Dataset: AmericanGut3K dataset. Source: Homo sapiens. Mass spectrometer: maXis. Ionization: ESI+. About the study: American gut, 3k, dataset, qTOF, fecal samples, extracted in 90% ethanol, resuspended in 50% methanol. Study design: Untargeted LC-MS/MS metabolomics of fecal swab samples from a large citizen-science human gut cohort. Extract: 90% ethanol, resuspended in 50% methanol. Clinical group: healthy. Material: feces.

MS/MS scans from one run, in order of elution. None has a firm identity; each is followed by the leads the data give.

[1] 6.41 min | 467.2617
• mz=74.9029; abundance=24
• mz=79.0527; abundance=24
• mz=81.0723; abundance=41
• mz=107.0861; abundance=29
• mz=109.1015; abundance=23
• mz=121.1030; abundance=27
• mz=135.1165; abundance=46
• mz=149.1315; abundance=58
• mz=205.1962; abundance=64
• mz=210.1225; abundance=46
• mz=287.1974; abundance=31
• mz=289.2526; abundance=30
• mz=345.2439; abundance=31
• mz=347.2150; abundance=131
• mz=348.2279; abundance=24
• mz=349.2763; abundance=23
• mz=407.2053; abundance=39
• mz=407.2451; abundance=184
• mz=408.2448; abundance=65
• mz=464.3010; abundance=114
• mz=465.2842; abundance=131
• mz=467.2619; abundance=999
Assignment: Precursor loses C6H12O6 to 287.1974. Tentative composition C23H40NaO8+. This scan alone may not settle the call.

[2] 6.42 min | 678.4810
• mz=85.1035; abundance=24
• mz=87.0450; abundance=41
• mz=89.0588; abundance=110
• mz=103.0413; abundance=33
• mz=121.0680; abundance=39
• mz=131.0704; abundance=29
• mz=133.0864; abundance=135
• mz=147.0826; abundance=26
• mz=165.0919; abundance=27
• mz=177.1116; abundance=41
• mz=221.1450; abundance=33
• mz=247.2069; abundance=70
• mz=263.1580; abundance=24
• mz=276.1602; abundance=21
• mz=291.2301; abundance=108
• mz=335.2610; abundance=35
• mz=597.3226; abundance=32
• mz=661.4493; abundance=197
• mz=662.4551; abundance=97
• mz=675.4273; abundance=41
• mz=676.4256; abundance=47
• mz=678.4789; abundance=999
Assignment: Tentative composition C35H68NO11+. Estimated probability 0.58.
Structure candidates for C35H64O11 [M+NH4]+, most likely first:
- CCCCCCCCCc1ccc(OCCOCCOCCOCCOCCOCCOCCOCCOCCOCCO)cc1 (50%)
- other (50%)

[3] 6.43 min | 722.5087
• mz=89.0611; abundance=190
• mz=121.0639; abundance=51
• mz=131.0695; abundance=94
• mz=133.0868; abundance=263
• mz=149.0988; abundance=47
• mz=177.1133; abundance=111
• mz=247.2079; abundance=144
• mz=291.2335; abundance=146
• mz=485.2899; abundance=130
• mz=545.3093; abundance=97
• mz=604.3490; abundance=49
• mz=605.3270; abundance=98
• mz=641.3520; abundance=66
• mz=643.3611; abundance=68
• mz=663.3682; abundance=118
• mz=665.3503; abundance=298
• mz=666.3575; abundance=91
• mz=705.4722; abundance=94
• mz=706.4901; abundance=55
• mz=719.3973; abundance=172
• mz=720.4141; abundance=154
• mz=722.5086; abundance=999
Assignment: Tentative composition C37H72NO12+. This scan alone may not settle the call.

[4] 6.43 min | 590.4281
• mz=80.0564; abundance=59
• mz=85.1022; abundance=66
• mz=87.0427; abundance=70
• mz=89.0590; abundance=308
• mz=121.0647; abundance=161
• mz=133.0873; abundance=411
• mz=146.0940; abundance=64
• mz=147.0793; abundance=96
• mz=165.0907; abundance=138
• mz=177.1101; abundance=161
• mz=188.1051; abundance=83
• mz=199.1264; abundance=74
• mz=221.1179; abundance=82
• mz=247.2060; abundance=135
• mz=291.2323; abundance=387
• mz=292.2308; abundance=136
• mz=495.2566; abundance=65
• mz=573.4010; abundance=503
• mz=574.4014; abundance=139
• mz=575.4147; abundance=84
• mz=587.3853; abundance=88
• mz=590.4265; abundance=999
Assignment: Precursor loses NH3 to 573.4010. Tentative composition C31H60NO9+. Class: Phenol ethers. Estimated probability 0.74.

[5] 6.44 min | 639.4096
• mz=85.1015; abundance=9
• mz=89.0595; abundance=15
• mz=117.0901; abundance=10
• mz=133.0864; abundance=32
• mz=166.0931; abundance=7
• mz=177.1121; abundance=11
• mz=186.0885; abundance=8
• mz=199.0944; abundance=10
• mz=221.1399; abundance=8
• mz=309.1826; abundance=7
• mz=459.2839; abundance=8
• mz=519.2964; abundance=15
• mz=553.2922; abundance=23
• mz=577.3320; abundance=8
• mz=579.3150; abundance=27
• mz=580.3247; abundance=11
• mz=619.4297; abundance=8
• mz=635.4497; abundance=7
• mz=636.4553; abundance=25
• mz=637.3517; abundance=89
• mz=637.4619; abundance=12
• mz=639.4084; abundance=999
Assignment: Tentative composition C33H60NaO10+. This ion alone may not settle the call.

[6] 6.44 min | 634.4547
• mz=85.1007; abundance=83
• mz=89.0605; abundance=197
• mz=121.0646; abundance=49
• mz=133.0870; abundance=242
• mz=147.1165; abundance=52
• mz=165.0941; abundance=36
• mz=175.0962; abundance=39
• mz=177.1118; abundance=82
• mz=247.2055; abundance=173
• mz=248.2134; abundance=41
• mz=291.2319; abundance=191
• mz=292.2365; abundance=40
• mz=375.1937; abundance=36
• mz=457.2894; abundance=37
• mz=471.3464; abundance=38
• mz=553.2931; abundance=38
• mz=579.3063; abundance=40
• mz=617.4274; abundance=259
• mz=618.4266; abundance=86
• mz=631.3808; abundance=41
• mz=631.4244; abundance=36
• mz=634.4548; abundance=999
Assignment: Precursor loses NH3 to 617.4274. Tentatively Nonoxynol-9, CCCCCCCCCc1ccc(OCCOCCOCCOCCOCCOCCOCCOCCOCCO)cc1 (C33H60O10, [M+NH4]+). Class: Phenol ethers. Estimated probability 0.62.
Structure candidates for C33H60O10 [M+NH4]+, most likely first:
- Nonoxynol-9, CCCCCCCCCc1ccc(OCCOCCOCCOCCOCCOCCOCCOCCOCCO)cc1 (62%)
- CCCCCCC(C)(C)c1ccc(OCCOCCOCCOCCOCCOCCOCCOCCOCCO)cc1 (7%)
- CCC(C)CCC(CC)c1ccc(OCCOCCOCCOCCOCCOCCOCCOCCOCCO)cc1 (6%)
- CCC(C)CC(C)(CC)c1ccc(OCCOCCOCCOCCOCCOCCOCCOCCOCCO)cc1 (4%)
- other (21%)

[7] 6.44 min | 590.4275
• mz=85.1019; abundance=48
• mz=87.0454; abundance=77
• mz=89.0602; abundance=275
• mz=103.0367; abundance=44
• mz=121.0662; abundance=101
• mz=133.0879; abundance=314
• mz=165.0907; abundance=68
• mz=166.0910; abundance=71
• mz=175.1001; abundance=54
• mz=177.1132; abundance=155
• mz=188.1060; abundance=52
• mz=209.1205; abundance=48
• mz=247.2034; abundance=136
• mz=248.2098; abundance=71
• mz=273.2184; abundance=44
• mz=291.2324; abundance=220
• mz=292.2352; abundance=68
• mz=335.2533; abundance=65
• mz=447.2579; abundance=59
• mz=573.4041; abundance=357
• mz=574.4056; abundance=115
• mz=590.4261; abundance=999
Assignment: Ion formula C31H60NO9+; adduct and structure open. This scan alone may not settle the call.

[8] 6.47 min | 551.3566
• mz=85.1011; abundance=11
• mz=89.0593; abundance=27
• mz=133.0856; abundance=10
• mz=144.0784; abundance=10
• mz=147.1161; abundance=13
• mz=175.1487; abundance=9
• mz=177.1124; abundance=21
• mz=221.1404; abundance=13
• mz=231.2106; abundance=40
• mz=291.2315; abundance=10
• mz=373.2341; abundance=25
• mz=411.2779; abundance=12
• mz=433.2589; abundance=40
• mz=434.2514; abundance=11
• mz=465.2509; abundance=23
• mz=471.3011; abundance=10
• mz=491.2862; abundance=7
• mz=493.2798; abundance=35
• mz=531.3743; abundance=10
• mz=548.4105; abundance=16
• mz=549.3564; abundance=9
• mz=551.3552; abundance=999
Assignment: Tentative composition C29H52NaO8+. This ion alone may not settle the call.

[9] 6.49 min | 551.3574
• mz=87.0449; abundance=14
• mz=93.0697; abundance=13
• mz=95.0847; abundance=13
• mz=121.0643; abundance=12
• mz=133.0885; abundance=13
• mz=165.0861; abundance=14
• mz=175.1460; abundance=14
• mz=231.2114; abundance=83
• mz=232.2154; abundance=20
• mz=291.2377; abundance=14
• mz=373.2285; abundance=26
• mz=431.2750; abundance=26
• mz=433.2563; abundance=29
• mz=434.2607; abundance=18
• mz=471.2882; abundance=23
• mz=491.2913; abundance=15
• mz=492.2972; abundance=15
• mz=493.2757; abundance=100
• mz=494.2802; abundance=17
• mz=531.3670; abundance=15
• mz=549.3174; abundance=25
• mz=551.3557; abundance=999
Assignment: Tentative composition C29H52NaO8+. This ion alone may not settle the call. Estimated probability 0.61.

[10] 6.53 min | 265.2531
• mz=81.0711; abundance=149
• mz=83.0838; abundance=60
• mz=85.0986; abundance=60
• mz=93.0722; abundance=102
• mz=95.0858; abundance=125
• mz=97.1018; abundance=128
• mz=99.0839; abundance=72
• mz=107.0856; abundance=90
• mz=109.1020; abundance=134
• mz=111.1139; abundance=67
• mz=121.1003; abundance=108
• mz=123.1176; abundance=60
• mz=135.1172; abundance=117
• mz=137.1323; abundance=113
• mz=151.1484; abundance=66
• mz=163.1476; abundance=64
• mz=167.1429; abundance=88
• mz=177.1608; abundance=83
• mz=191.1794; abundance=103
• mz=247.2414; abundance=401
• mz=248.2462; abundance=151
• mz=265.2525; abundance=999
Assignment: Precursor loses H2O to 247.2414. Likely the lipid FA 18:1 (C18H34O2, [M+H-H2O]+). Estimated probability 0.82.

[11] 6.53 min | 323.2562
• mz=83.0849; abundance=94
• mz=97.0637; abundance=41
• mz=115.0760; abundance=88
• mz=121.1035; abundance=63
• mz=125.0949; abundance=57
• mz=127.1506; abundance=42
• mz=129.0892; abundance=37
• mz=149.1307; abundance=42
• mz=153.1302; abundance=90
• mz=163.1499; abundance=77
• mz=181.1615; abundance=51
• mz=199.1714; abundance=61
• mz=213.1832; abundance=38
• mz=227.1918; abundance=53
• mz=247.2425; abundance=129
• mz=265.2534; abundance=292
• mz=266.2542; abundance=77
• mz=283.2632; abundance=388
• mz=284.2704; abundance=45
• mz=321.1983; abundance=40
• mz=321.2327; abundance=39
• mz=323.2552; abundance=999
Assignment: Tentative composition C18H36NaO3+. Estimated probability 0.85.

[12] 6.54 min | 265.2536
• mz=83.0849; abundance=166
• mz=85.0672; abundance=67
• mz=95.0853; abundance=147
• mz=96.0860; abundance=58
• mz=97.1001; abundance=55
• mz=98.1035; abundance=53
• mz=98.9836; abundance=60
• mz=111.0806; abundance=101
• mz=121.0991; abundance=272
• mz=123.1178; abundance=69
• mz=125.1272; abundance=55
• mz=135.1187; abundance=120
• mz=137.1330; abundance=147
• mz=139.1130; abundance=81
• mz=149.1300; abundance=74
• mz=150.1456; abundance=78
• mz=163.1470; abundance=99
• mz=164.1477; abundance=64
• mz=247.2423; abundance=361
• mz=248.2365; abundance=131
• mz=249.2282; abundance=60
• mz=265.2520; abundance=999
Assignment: Precursor loses H2O to 247.2423. A weak lead: FA 18:1, C18H34O2, [M+H-H2O]+.

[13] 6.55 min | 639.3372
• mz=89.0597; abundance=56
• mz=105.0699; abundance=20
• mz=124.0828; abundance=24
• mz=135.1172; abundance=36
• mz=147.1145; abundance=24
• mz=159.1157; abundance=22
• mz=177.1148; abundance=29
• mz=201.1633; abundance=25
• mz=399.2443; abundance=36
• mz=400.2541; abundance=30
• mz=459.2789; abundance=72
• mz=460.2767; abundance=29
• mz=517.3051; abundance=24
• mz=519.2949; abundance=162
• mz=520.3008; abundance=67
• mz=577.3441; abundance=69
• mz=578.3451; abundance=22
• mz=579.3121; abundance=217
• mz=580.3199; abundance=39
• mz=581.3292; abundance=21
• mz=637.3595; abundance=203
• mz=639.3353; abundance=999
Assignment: Precursor loses C2H4O2 to 579.3121. Tentative composition C31H52NaO12+. This scan alone may not settle the call. Estimated probability 0.73.

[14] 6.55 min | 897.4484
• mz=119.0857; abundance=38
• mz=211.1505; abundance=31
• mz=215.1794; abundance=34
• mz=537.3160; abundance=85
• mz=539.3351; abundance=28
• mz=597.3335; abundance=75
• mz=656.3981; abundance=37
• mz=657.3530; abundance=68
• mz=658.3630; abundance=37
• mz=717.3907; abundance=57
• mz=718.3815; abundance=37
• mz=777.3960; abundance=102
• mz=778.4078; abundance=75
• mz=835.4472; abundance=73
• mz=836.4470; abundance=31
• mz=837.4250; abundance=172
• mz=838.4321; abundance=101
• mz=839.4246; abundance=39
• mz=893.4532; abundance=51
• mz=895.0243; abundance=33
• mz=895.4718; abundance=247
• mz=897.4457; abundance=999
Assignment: Precursor loses C2H4O2 to 837.4250. Tentative composition C43H70NaO18+. This scan alone may not settle the call. Estimated probability 0.71.

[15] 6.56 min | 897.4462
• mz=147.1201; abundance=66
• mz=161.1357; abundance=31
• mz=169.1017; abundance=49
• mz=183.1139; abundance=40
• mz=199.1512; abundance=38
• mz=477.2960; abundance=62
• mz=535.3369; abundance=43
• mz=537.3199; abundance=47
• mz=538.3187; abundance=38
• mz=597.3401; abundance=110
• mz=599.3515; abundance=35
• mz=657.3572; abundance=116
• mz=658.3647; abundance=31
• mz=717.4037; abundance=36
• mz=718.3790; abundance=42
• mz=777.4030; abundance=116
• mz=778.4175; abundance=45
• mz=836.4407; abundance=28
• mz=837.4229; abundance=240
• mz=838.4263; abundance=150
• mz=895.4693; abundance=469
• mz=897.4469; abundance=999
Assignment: Precursor loses C2H4O2 to 837.4229. Tentative composition C43H70NaO18+. This scan alone may not settle the call. Estimated probability 0.71.
